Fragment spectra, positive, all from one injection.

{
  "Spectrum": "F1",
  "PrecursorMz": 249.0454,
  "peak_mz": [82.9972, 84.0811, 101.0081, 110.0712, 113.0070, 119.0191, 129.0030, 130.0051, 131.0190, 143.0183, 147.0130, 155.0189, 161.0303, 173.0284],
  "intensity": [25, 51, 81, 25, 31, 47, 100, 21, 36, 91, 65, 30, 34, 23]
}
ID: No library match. Ranked ion formulas (unconfirmed): C6H9N4O7+, score 0.10. Retention 20 s.

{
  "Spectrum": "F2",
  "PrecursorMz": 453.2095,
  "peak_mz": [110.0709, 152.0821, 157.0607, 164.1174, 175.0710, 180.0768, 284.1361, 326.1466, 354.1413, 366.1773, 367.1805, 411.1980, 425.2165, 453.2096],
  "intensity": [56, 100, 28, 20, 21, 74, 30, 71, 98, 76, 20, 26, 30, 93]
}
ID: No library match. No formula scored well. Losses from the precursor: CO to 425.2165, C2H2O to 411.1980. Retention 31 s.

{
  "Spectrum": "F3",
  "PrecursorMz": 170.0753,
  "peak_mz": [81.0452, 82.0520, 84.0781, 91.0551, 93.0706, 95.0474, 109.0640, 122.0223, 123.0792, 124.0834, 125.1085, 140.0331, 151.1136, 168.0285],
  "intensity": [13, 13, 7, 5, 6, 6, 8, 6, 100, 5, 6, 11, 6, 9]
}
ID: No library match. Ranked ion formulas (unconfirmed): C7H12N3S+, score 0.18. Small ions: 93.0706 C7H9+, 81.0452 C4H5N2+. Retention 29 s.

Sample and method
Species: Homo sapiens
Acquired on: maXis
Study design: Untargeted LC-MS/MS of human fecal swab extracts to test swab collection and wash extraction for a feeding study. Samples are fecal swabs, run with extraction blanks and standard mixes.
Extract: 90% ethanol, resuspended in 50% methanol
Method: C18 RP-UHPLC, positive ESI, Bruker maXis Impact HD
Material: feces (swab extract)
Dataset: feeding study
Keywords: human, fecal, swab wash test
